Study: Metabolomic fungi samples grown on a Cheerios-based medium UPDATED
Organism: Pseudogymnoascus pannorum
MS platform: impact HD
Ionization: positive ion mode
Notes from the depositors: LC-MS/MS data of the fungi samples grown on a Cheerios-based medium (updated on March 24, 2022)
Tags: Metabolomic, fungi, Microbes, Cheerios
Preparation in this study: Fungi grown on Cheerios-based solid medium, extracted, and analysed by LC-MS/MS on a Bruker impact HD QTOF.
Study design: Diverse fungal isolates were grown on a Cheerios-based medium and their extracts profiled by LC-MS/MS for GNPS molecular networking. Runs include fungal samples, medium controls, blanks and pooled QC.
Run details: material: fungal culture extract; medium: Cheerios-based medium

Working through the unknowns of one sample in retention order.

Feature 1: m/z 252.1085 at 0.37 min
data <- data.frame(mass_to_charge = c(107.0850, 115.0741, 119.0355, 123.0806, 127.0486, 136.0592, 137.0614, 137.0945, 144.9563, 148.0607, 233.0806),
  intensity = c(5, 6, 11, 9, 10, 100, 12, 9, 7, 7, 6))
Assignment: Composition C10H14N5O3+; not identified further. This scan alone may not settle the call.

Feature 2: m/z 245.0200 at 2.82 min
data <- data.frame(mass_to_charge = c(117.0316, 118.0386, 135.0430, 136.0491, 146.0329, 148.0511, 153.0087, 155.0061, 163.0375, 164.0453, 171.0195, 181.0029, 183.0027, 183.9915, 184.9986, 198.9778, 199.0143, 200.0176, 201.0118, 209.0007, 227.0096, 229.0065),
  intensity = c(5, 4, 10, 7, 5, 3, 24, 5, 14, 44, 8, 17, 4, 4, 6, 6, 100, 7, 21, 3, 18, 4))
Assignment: Reads as calcium adduct ion (CaC7H11NO6+). Confidence 0.73.

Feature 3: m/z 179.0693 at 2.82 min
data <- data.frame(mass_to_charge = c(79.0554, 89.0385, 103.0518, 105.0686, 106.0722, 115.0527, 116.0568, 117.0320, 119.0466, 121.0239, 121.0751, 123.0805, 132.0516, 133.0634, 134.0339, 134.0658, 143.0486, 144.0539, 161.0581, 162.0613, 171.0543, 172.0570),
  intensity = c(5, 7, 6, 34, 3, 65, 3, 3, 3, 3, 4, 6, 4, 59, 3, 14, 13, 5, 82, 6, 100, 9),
  label = c(NA, "C7H5+", NA, "C8H9+", NA, "C9H7+", NA, NA, NA, NA, NA, "C8H11O+", NA, "C9H9O+", NA, NA, "C10H7O+", NA, "C10H9O2+", NA, NA, NA))
Assignment: Ion C10H11O3+, likely [M+H]+ of C10H10O3; structure open. Confidence 0.88.

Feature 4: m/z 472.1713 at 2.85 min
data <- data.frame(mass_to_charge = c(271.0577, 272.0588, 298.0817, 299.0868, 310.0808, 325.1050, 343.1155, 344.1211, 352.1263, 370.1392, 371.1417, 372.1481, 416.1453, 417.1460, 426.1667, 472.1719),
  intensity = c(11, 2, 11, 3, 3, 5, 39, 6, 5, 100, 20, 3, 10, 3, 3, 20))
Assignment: Formula candidates: C23H26N3O8+ (88% of fragment height); C20H30N3O8S+ (92% of fragment height). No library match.

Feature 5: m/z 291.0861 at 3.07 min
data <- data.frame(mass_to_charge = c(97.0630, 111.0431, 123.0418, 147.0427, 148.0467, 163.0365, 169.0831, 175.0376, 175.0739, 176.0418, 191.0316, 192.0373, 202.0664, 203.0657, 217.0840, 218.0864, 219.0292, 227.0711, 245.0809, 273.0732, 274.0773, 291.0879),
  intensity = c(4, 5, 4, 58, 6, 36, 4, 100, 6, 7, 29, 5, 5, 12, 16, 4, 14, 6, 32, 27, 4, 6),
  label = c("C6H9O+", "C6H7O2+", NA, "C9H7O2+", NA, "C9H7O3+", NA, "C10H7O3+", "C11H11O2+", NA, "C10H7O4+", NA, NA, NA, "C13H13O3+", NA, NA, NA, NA, "C15H13O5+", NA, NA))
Assignment: Ion C15H15O6+, likely [M+H]+ of C15H14O6; structure open. Confidence 0.82.

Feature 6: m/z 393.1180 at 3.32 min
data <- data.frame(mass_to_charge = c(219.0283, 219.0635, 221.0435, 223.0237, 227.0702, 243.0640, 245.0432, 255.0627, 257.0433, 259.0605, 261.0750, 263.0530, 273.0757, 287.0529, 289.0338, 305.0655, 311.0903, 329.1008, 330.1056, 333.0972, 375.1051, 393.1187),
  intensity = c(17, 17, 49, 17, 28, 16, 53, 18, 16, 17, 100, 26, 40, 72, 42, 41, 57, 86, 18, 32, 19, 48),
  label = c("C11H7O5+", "C12H11O4+", "C11H9O5+", NA, NA, "C14H11O4+", "C13H9O5+", "C15H11O4+", "C14H9O5+", NA, "C14H13O5+", "C13H11O6+", NA, "C15H11O6+", "C14H9O7+", NA, "C18H15O5+", "C18H17O6+", NA, NA, "C19H19O8+", "precursor"))
Assignment: Best ion formula, uncertain: C19H21O9+. Confidence 0.88.

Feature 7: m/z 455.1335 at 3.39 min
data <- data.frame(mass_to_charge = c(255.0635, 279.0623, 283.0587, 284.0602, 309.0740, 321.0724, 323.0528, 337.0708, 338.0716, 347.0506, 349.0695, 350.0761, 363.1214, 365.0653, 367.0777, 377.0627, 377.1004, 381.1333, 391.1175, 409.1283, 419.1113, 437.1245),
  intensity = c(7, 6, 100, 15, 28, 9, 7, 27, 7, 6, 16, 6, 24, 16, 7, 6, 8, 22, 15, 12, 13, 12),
  label = c("C15H11O4+", "C17H11O4+", "C16H11O5+", NA, "C18H13O5+", "C19H13O5+", "C18H11O6+", NA, NA, NA, "C20H13O6+", NA, "C22H19O5+", NA, "C20H15O7+", "C21H13O7+", "C22H17O6+", NA, NA, NA, "C24H19O7+", NA))
Assignment: Best ion formula, uncertain: C24H23O9+. Confidence 0.55.

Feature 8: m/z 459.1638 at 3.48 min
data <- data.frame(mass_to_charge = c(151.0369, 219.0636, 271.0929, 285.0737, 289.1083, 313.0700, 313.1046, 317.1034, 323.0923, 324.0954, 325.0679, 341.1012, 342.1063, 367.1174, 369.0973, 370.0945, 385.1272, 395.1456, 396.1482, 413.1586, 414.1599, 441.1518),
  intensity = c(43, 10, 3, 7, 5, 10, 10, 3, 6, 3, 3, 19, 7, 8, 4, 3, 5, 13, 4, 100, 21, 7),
  label = c("C8H7O3+", "C12H11O4+", NA, "C16H13O5+", NA, "C17H13O6+", "C18H17O5+", NA, NA, NA, NA, "C19H17O6+", NA, NA, NA, NA, "C21H21O7+", "C23H23O6+", NA, "C23H25O7+", NA, "C24H25O8+"))
Assignment: Best ion formula, uncertain: C24H27O9+. Another ion of the same compound would help confirm this. Confidence 0.59.

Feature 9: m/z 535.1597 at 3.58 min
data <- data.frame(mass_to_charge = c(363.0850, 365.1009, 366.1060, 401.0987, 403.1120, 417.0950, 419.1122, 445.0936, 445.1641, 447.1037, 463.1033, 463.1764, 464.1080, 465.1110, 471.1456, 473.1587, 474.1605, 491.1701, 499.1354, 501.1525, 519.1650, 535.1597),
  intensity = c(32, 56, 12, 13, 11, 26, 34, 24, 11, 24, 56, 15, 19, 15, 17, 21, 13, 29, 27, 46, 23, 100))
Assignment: Precursor loses 2 H2O to 499.1354, CO2 to 491.1701. No formula scored well. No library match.

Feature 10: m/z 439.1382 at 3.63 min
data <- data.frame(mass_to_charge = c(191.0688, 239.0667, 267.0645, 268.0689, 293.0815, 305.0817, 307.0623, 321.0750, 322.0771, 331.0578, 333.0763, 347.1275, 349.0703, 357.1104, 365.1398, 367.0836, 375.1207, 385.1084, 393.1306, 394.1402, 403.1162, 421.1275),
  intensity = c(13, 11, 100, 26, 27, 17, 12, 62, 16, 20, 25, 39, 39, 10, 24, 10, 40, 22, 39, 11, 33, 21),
  label = c("C11H11O3+", "C15H11O3+", "C16H11O4+", NA, NA, NA, NA, "C19H13O5+", NA, NA, NA, NA, NA, "C23H17O4+", NA, NA, "C23H19O5+", NA, "C23H21O6+", "C23H22O6+•", "C24H19O6+", NA))
Assignment: Best ion formula, uncertain: C24H23O8+. This scan alone may not settle the call. Confidence 0.88.

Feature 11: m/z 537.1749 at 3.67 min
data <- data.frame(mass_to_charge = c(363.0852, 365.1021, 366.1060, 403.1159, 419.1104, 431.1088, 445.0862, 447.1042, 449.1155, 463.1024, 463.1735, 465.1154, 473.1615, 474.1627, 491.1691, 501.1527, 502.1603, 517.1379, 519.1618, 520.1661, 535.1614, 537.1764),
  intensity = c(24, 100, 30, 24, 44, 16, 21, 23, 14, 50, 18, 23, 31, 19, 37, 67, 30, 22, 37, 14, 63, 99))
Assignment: Precursor loses H2O to 519.1618, 2 H2O to 501.1527, CH2O2 to 491.1691, C2H2O3 to 463.1735. Formula candidates: C33H26N2NaO4+ (89% of fragment height). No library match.

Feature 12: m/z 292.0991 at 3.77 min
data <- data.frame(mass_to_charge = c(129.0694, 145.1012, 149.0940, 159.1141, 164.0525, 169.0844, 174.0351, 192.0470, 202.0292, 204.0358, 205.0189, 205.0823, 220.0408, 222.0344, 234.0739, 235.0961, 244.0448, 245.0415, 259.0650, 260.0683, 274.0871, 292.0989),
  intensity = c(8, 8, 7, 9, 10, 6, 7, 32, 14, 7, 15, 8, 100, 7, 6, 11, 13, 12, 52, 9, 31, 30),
  label = c("C10H9+", NA, "C10H13O+", NA, "C9H10NS+", "C9H13O3+", "C10H8NS+", "C10H10NOS+", "C11H8NOS+", NA, NA, NA, "C11H10NO2S+", "C14H8NS+", NA, NA, NA, NA, "C14H13NO2S+•", NA, "C15H16NO2S+", "precursor"))
Assignment: Ion C15H18NO3S+, likely [M+H]+ of C15H17NO3S; structure open. Confidence 0.82.

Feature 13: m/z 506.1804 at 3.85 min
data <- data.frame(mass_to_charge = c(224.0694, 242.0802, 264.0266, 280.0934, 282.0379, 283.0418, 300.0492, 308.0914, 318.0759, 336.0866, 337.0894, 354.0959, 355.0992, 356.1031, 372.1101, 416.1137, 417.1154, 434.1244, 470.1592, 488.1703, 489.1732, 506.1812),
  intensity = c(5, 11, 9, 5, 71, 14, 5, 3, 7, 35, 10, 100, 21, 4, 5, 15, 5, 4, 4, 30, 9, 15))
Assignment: Formula candidates: C23H33NNaO8S+ (100% of fragment height). The first would be C23H33NO8S as [M+Na]+. If C23H33NNaO8S+: peaks explained: 488.1703 C23H31NNaO7S+, 372.1101 C16H22NO7S+, 282.0379 C10H13NNaO5S+. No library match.

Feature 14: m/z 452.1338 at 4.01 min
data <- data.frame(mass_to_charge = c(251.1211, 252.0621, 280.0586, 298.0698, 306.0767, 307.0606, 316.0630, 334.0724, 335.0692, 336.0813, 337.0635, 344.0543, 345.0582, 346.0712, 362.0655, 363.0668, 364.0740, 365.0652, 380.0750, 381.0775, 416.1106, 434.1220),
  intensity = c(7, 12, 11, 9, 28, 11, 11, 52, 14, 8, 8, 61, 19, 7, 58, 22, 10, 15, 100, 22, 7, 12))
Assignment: Precursor loses H2O to 434.1220, C6H10O4 to 306.0767. Formula candidates: C21H26NO8S+ (97% of fragment height). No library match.

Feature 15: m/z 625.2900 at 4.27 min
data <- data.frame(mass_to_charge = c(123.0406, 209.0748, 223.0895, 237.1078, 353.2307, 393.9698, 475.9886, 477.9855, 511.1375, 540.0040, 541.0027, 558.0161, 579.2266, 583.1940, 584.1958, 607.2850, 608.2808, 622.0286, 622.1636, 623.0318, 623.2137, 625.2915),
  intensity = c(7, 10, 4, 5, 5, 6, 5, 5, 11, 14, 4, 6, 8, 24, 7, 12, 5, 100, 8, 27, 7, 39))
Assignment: Best ion formula, uncertain: C29H42N6NaO8+. The call may need more than this one scan. Some main peaks are unassigned, so the spectrum may be mixed.
